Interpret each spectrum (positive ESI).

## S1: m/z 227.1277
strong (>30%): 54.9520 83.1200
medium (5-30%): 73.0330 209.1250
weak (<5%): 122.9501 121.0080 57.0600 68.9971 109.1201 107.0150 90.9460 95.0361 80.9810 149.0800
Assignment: The ion is C12H19O4+. A better scan would help confirm this. Some main peaks are unassigned, so the spectrum may be mixed. RT 134 s.

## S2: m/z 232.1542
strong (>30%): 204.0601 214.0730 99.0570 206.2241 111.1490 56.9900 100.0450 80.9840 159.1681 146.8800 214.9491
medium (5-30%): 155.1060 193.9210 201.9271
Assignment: No annotation. RT 136 s.

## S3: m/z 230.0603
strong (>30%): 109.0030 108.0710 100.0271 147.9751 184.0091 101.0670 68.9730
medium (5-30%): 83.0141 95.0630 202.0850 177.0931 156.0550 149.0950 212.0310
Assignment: No annotation. RT 134 s.

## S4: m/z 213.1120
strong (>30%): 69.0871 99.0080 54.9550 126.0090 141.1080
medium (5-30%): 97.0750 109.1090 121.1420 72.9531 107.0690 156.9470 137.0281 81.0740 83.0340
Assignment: Ion formula probably C11H17O4+. A better scan would help confirm this. Some main peaks are unassigned, so the spectrum may be mixed. RT 133 s.

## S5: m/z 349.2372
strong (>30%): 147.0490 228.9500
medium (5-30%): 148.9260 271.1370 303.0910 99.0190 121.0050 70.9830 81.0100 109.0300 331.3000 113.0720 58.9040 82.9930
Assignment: Ion formula probably C21H33O4+. Some main peaks are unassigned, so the spectrum may be mixed. RT 132 s.

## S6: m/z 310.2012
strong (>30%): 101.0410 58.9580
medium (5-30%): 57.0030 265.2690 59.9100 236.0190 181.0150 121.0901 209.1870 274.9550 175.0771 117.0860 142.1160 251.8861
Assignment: Ion formula probably C17H28NO4+. Some main peaks are unassigned, so the spectrum may be mixed. RT 132 s.

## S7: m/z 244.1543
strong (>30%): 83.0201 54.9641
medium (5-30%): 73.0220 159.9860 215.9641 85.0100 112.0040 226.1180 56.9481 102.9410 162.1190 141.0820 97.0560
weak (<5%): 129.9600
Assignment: Ion formula probably C12H22NO4+. Some main peaks are unassigned, so the spectrum may be mixed. RT 134 s.

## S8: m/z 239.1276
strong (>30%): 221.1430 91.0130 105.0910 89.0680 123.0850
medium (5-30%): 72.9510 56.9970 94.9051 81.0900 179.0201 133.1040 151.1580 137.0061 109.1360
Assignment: Not annotated. RT 131 s.

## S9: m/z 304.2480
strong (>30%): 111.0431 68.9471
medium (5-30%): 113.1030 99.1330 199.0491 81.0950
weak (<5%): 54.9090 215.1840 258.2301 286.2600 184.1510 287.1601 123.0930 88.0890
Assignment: Ion formula probably C16H34NO4+. Confidence 0.59. RT 135 s.

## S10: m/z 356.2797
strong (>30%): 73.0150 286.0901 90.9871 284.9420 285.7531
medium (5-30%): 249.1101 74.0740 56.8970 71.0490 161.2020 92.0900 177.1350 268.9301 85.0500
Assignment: Ion formula probably C20H38NO4+. Some main peaks are unassigned, so the spectrum may be mixed. RT 135 s.

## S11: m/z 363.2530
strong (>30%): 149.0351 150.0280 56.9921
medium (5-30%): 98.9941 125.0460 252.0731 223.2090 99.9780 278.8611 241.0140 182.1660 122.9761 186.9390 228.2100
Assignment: Ion formula probably C22H35O4+. Some main peaks are unassigned, so the spectrum may be mixed. RT 132 s.

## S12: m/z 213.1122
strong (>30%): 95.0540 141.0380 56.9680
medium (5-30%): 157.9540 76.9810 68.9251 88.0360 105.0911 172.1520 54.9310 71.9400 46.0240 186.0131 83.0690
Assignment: Ion formula probably C11H17O4+. Some main peaks are unassigned, so the spectrum may be mixed. RT 135 s.

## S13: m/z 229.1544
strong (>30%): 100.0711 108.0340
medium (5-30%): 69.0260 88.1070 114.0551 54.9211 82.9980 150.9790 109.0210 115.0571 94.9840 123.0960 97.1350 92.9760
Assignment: Ion formula probably C11H21N2O3+. A better scan would help confirm this. Some main peaks are unassigned, so the spectrum may be mixed. RT 135 s.

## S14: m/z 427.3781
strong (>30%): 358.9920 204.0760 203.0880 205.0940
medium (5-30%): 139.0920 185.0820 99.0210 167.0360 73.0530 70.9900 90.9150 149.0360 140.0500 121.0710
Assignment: The ion is C26H51O4+. A better scan would help confirm this. Some main peaks are unassigned, so the spectrum may be mixed. RT 135 s.

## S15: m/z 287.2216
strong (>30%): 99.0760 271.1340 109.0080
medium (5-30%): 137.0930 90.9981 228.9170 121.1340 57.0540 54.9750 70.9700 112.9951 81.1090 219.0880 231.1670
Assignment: Ion formula probably C16H31O4+. Some main peaks are unassigned, so the spectrum may be mixed. RT 132 s.

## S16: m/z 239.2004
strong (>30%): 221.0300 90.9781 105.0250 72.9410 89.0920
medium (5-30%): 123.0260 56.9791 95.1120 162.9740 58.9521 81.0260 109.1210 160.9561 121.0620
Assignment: Ion formula probably C15H27O2+. Some main peaks are unassigned, so the spectrum may be mixed. RT 134 s.

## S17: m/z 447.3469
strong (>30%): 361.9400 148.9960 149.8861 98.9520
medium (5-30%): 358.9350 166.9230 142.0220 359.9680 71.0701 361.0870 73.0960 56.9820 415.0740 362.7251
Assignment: Ion formula probably C28H47O4+. Some main peaks are unassigned, so the spectrum may be mixed. RT 135 s.

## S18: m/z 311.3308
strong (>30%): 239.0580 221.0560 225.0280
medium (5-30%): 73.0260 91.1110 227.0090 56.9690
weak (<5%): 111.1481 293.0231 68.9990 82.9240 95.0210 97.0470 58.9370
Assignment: Likely siloxane background ion. A better scan would help confirm this. Confidence 0.93. RT 136 s.

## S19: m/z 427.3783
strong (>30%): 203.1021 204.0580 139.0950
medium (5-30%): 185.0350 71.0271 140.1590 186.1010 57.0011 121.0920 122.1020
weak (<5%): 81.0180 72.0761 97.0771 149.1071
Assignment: The ion is C26H51O4+. A better scan would help confirm this. Some main peaks are unassigned, so the spectrum may be mixed. RT 134 s.

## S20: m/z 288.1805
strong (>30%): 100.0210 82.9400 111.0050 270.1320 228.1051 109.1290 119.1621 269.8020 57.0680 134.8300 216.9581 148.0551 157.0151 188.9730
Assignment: Ion formula probably C14H26NO5+. A better scan would help confirm this. Some main peaks are unassigned, so the spectrum may be mixed. RT 132 s.

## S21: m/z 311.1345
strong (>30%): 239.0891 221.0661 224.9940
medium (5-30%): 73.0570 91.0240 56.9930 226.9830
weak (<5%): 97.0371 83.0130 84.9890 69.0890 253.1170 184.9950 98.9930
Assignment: Likely siloxane background ion. A better scan would help confirm this. Confidence 0.93. RT 134 s.

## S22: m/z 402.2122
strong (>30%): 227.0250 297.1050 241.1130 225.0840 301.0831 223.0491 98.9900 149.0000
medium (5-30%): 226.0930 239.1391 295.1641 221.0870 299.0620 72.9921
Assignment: Likely siloxane background ion. A better scan would help confirm this. Confidence 0.93. RT 134 s.

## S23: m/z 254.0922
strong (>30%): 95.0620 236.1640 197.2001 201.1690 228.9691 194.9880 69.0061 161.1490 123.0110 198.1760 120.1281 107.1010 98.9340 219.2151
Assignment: No confident match or formula. RT 134 s.

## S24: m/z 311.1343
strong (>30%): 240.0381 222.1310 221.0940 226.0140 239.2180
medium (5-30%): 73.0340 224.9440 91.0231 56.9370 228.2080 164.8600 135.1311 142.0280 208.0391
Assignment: Likely siloxane background ion. A better scan would help confirm this. Confidence 0.93. RT 135 s.

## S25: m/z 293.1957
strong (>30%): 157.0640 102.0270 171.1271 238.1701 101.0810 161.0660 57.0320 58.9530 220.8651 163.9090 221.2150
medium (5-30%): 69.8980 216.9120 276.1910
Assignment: Ion formula probably C14H29O6+. Some main peaks are unassigned, so the spectrum may be mixed. RT 132 s.

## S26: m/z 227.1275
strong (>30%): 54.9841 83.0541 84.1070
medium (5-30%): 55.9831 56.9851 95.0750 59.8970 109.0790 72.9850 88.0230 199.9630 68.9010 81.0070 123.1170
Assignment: The ion is C12H19O4+. A better scan would help confirm this. Some main peaks are unassigned, so the spectrum may be mixed. RT 135 s.

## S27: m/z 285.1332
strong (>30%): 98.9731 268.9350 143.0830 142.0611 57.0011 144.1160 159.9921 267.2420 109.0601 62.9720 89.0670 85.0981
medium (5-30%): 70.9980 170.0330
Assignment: Unassigned. RT 134 s.

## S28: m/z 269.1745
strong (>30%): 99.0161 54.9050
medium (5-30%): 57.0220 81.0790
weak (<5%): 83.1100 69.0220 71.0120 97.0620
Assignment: The ion is C15H25O4+. A better scan would help confirm this. Some main peaks are unassigned, so the spectrum may be mixed. RT 132 s.

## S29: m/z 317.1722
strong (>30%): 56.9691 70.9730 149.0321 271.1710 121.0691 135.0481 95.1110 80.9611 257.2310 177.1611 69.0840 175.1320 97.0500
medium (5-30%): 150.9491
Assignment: Peaks explained: 175.1320 C9H19O3+, 70.9730 NaO3+. Ion formula probably C17H26NaO4+. Some main peaks are unassigned, so the spectrum may be mixed. RT 132 s.

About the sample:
Source: Homo sapiens
Acquired on: Orbitrap Eclipse
Preparation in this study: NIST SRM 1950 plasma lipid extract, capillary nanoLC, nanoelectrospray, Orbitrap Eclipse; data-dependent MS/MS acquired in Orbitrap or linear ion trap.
Sample: method: MS/MS in quadrupole linear ion trap; material: plasma (NIST SRM 1950 reference material)
Project: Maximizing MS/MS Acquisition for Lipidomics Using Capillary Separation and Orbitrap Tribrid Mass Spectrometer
